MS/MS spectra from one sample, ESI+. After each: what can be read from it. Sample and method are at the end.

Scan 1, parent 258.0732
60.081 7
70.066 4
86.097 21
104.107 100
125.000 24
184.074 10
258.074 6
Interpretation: Likely pantothenic acid, CC(C)(CO)C(O)C(=O)NCCC(=O)O (C9H17NO5, [M+K]+). This ion alone may not settle the call. tR 0.6 min.

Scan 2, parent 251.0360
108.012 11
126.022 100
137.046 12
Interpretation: Likely Taurine, NCCS(=O)(=O)O (C2H7NO3S, [2M+H]+). Likely class: Organic sulfonic acids and derivatives. This ion alone may not settle the call. tR 0.5 min.

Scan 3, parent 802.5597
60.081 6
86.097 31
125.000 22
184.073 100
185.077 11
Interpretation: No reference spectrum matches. No formula scored well. Small ions: 86.097 C5H12N+, 60.081 C3H10N+. tR 3.4 min.

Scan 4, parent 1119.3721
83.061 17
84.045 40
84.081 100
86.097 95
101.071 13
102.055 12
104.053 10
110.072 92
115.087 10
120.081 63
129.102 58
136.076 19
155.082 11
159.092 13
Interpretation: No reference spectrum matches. No formula scored well. Small ions: 120.081 C8H10N+, 110.072 C5H8N3+, 86.097 C5H12N+, 84.081 C5H10N+, 84.045 C4H6NO+. Possible markers: 120.081 (phenylalanine immonium), 110.072 (histidine immonium), 84.081 (lysine or pipecolate immonium). tR 2.7 min.

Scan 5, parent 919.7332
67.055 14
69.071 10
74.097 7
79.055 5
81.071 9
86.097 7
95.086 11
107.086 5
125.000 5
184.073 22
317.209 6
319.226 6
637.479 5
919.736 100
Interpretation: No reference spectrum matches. No formula scored well. Small ions: 95.086 C7H11+, 86.097 C5H12N+, 81.071 C6H9+, 69.071 C5H9+, 67.055 C5H7+. tR 3.8 min.

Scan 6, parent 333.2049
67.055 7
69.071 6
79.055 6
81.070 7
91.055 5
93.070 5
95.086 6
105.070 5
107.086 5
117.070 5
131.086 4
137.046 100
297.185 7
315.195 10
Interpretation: Ion formula C20H29O4+; adduct and structure open. Some main peaks are unassigned, so the spectrum may be mixed. tR 2.6 min.

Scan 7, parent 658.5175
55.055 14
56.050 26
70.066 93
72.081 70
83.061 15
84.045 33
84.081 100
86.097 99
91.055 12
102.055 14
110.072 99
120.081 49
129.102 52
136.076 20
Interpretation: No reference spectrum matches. No formula scored well. Small ions: 110.072 C5H8N3+, 86.097 C5H12N+, 84.081 C5H10N+, 72.081 C4H10N+, 70.066 C4H8N+. Possible markers: 110.072 (histidine immonium), 86.097 (leucine or isoleucine immonium), 84.081 (lysine or pipecolate immonium). tR 2.5 min.

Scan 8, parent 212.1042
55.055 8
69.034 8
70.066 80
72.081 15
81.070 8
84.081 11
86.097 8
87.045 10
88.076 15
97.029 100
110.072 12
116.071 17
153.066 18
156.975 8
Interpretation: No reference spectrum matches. Ranked ion formulas (unconfirmed): C7H19NO4P+, score 0.73. Small ions: 116.071 C5H10NO2+, 97.029 C5H5O2+, 88.076 C4H10NO+, 72.081 C4H10N+, 70.066 C4H8N+. Possible markers: 70.066 (proline immonium). tR 0.5 min.

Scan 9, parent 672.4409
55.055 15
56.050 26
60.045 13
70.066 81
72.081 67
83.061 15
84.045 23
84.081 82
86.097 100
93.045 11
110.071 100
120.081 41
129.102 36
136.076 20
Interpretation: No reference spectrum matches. Ranked ion formulas (unconfirmed): C34H62N3O10+, score 0.37. Small ions: 110.071 C5H8N3+, 86.097 C5H12N+, 84.081 C5H10N+, 72.081 C4H10N+, 70.066 C4H8N+. Possible markers: 110.071 (histidine immonium), 86.097 (leucine or isoleucine immonium), 84.081 (lysine or pipecolate immonium). tR 2.5 min.

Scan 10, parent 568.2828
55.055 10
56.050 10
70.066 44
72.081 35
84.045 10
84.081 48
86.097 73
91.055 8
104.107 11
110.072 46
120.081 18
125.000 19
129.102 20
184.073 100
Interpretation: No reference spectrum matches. No formula scored well. Small ions: 110.072 C5H8N3+, 86.097 C5H12N+, 84.081 C5H10N+, 72.081 C4H10N+, 70.066 C4H8N+. Possible markers: 110.072 (histidine immonium), 84.081 (lysine or pipecolate immonium), 70.066 (proline immonium). tR 2.5 min.

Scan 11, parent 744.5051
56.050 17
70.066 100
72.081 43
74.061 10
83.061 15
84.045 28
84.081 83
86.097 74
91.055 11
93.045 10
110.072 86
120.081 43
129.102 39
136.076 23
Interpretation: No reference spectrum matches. No formula scored well. Small ions: 110.072 C5H8N3+, 86.097 C5H12N+, 84.081 C5H10N+, 72.081 C4H10N+, 70.066 C4H8N+. Possible markers: 110.072 (histidine immonium), 86.097 (leucine or isoleucine immonium), 84.081 (lysine or pipecolate immonium). tR 2.4 min.

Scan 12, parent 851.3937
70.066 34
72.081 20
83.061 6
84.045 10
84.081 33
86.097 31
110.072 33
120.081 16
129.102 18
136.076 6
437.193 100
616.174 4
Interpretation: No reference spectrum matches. No formula scored well. Small ions: 110.072 C5H8N3+, 86.097 C5H12N+, 84.081 C5H10N+, 72.081 C4H10N+, 70.066 C4H8N+. Possible markers: 110.072 (histidine immonium), 84.081 (lysine or pipecolate immonium), 70.066 (proline immonium). tR 2.8 min.

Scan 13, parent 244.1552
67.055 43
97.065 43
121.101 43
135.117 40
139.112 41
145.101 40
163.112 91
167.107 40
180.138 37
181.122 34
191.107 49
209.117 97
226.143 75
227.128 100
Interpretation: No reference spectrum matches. No formula scored well. Small ions: 135.117 C10H15+, 121.101 C9H13+, 97.065 C6H9O+, 67.055 C5H7+. tR 2.3 min.

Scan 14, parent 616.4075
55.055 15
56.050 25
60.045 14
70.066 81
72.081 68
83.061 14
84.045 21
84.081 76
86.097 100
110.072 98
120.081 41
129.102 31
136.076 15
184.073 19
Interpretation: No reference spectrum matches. No formula scored well. Small ions: 110.072 C5H8N3+, 86.097 C5H12N+, 84.081 C5H10N+, 72.081 C4H10N+, 70.066 C4H8N+. Possible markers: 110.072 (histidine immonium), 84.081 (lysine or pipecolate immonium), 70.066 (proline immonium). tR 2.5 min.

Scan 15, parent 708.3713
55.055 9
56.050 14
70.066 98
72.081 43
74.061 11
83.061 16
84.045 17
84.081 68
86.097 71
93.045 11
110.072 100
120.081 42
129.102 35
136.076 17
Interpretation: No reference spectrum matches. No formula scored well. Small ions: 110.072 C5H8N3+, 86.097 C5H12N+, 84.081 C5H10N+, 72.081 C4H10N+, 70.066 C4H8N+. Possible markers: 110.072 (histidine immonium), 86.097 (leucine or isoleucine immonium), 84.081 (lysine or pipecolate immonium). tR 2.4 min.

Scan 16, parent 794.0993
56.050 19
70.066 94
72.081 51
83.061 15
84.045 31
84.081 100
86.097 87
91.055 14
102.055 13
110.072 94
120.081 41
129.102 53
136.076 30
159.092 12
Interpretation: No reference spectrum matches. No formula scored well. Small ions: 110.072 C5H8N3+, 86.097 C5H12N+, 84.081 C5H10N+, 72.081 C4H10N+, 70.066 C4H8N+. Possible markers: 110.072 (histidine immonium), 86.097 (leucine or isoleucine immonium), 84.081 (lysine or pipecolate immonium). tR 2.4 min.

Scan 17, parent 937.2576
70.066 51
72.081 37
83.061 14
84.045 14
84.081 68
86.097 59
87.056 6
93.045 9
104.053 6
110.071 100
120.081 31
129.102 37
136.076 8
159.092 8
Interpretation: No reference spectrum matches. No formula scored well. Small ions: 110.071 C5H8N3+, 86.097 C5H12N+, 84.081 C5H10N+, 72.081 C4H10N+, 70.066 C4H8N+. Possible markers: 110.071 (histidine immonium), 86.097 (leucine or isoleucine immonium), 84.081 (lysine or pipecolate immonium). tR 2.5 min.

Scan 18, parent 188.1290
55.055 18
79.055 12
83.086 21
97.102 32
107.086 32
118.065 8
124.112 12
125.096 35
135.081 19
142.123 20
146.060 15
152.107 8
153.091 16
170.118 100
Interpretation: C9H18NO3+; most likely C9H17NO3 as [M+H]+. No structure assigned. tR 2.3 min.
Chance of each structure for C9H17NO3 [M+H]+: 8-amino-7-oxononanoic acid, CC(N)C(=O)CCCCCC(=O)O: 0.06; 9-amino-9-oxononanoic acid, NC(=O)CCCCCCCC(=O)O: 0.06; not listed: 0.88

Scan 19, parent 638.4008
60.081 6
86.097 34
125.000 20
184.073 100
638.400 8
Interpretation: A weak lead: PC 23:1;O2, C31H60NO10P, [M+H]+. tR 3.0 min.

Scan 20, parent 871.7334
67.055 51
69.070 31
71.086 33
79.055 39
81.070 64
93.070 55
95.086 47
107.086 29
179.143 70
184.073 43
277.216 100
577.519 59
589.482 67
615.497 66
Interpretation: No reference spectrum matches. No formula scored well. Small ions: 95.086 C7H11+, 93.070 C7H9+, 81.070 C6H9+, 79.055 C6H7+, 67.055 C5H7+. tR 3.8 min.

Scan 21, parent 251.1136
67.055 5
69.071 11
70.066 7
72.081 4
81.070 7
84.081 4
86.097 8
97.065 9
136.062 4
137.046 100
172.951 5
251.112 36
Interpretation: Ion formula probably C11H15N4O3+. A better scan would help confirm this. tR 1.2 min.

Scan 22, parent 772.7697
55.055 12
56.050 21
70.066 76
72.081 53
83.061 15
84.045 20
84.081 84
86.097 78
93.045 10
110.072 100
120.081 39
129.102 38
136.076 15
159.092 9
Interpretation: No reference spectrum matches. No formula scored well. Small ions: 110.072 C5H8N3+, 86.097 C5H12N+, 84.081 C5H10N+, 72.081 C4H10N+, 70.066 C4H8N+. Possible markers: 110.072 (histidine immonium), 86.097 (leucine or isoleucine immonium), 84.081 (lysine or pipecolate immonium). tR 2.5 min.

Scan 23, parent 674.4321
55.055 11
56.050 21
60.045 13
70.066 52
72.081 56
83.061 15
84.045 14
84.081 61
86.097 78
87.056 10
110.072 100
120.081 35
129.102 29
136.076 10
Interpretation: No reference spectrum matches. Ranked ion formulas (unconfirmed): C41H60N3O3S+, score 0.09. Small ions: 110.072 C5H8N3+, 86.097 C5H12N+, 84.081 C5H10N+, 72.081 C4H10N+, 70.066 C4H8N+. Possible markers: 110.072 (histidine immonium), 86.097 (leucine or isoleucine immonium), 84.081 (lysine or pipecolate immonium). tR 2.5 min.

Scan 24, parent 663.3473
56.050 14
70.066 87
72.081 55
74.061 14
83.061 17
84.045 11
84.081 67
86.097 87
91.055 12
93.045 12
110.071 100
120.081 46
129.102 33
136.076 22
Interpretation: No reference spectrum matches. No formula scored well. Small ions: 110.071 C5H8N3+, 86.097 C5H12N+, 84.081 C5H10N+, 72.081 C4H10N+, 70.066 C4H8N+. Possible markers: 110.071 (histidine immonium), 86.097 (leucine or isoleucine immonium), 84.081 (lysine or pipecolate immonium). tR 2.4 min.

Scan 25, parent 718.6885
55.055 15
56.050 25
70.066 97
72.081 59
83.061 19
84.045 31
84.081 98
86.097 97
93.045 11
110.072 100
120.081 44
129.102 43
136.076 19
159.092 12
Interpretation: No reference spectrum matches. No formula scored well. Small ions: 110.072 C5H8N3+, 86.097 C5H12N+, 84.081 C5H10N+, 72.081 C4H10N+, 70.066 C4H8N+. Possible markers: 110.072 (histidine immonium), 86.097 (leucine or isoleucine immonium), 84.081 (lysine or pipecolate immonium). tR 2.5 min.

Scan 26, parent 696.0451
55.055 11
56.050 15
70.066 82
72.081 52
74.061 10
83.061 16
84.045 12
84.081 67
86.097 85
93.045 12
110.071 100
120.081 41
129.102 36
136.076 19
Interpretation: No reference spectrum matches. No formula scored well. Small ions: 110.071 C5H8N3+, 86.097 C5H12N+, 84.081 C5H10N+, 72.081 C4H10N+, 70.066 C4H8N+. Possible markers: 110.071 (histidine immonium), 86.097 (leucine or isoleucine immonium), 84.081 (lysine or pipecolate immonium). tR 2.4 min.

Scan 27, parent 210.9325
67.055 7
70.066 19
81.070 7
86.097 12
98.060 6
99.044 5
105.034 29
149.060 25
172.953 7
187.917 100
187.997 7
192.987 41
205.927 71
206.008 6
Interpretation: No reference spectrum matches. No formula scored well. tR 0.7 min.

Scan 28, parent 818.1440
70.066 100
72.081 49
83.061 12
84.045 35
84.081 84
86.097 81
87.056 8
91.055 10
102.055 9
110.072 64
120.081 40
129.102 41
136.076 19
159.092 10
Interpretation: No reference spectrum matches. No formula scored well. Small ions: 110.072 C5H8N3+, 86.097 C5H12N+, 84.081 C5H10N+, 72.081 C4H10N+, 70.066 C4H8N+. Possible markers: 110.072 (histidine immonium), 84.081 (lysine or pipecolate immonium), 70.066 (proline immonium). tR 2.6 min.

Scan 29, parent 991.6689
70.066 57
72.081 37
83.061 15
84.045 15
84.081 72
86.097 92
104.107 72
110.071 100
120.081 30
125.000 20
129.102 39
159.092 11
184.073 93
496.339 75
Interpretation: Ion formula C48H101N2O14P2+; adduct and structure open. Likely class: Glycerophospholipids. tR 2.9 min.

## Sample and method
Sample origin: Golden Syrian hamster
Instrument: Q Exactive Plus
Preparation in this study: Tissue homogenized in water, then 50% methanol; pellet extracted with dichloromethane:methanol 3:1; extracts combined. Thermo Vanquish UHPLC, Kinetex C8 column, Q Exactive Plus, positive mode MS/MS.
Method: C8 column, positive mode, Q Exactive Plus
Health: uninfected
Material: spleen
Treatment: antibiotics
Project: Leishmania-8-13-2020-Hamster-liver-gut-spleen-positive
